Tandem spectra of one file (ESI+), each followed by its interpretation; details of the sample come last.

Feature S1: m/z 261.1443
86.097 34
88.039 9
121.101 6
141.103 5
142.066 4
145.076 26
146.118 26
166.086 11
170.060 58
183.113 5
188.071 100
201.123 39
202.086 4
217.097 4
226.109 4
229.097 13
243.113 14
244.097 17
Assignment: Neutral losses: C2H4O2 to 201.123. Best ion formula, uncertain: C11H21N2O5+. Much of the strong signal is not assigned to this ion. tR 3.4 min.

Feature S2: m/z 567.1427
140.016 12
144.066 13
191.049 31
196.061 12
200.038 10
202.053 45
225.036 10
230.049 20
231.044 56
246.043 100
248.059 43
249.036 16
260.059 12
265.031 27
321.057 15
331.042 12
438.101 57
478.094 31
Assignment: Neutral losses: C5H7NO3 to 438.101. By mass alone: 144.066 C6H10NO3+. Ranked ion formulas (unconfirmed): C28H27N2O9S+ 0.14. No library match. tR 3.5 min.

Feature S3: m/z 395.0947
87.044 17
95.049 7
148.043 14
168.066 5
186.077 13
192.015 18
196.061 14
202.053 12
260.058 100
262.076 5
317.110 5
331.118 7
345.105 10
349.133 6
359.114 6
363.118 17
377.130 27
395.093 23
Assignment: Neutral losses: C8H13NO5 to 192.015. By mass alone: 168.066 C8H10NO3+, 95.049 C6H7O+, 87.044 C4H7O2+. No formula scored well. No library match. tR 3.6 min.

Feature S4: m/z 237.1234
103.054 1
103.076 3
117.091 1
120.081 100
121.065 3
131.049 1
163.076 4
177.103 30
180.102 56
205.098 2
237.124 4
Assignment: Neutral losses: C2H4O2 to 177.103. [M+H]+ of C12H16N2O3; probably methyl (2S)-2-[(2-aminoacetyl)amino]-3-phenylpropanoate, COC(=O)C(Cc1ccccc1)NC(=O)CN or a near isomer. (p = 0.75). tR 3.7 min.
Possible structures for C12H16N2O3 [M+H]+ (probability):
- methyl (2S)-2-[(2-aminoacetyl)amino]-3-phenylpropanoate, COC(=O)C(Cc1ccccc1)NC(=O)CN: 0.75
- something else: 0.25

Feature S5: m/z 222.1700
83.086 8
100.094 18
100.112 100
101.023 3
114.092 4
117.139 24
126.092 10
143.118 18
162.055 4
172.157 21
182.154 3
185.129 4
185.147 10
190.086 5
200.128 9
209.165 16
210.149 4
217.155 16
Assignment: C10H24NO4+; most likely C10H23NO4 as [M+H]+. No structure assigned. Much of the strong signal is not assigned to this ion. tR 3.8 min.

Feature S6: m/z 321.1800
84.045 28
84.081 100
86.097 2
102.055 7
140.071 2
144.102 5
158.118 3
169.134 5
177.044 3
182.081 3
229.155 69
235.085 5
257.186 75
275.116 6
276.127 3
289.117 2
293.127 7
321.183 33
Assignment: By mass alone: 102.055 C4H8NO2+, 84.081 C5H10N+, 84.045 C4H6NO+. Possible markers: 84.081 (lysine or pipecolate immonium), 84.045 (glutamate or glutamine fragment). Ranked ion formulas (unconfirmed): C17H25N2O4+ 0.12. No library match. tR 3.8 min.

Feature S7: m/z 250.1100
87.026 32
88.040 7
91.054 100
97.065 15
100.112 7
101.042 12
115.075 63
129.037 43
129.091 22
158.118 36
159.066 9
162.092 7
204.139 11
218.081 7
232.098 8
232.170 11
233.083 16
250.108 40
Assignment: Neutral losses: NH3 to 233.083. Ranked ion formulas (unconfirmed): C10H20NO4S+ 0.87. The first would be C10H19NO4S as [M+H]+. Assuming C10H20NO4S+: fragment formulas: 115.075 C6H11O2+, 91.054 C7H7+. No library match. tR 3.9 min.

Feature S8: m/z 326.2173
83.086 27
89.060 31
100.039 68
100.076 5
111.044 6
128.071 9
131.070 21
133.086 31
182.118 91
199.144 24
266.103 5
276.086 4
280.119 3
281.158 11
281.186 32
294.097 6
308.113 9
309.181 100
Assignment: Fragment formulas: 133.086 C6H13O3+, 89.060 C4H9O2+. The ion is C14H32NO7+. tR 4.0 min.

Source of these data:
Source: Pseudo-nitzschia delicatissima
Mass spectrometer: Q-Exactive
Sample: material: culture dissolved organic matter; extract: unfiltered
Data set: Pseudonitzschia Metabolomes
Keywords: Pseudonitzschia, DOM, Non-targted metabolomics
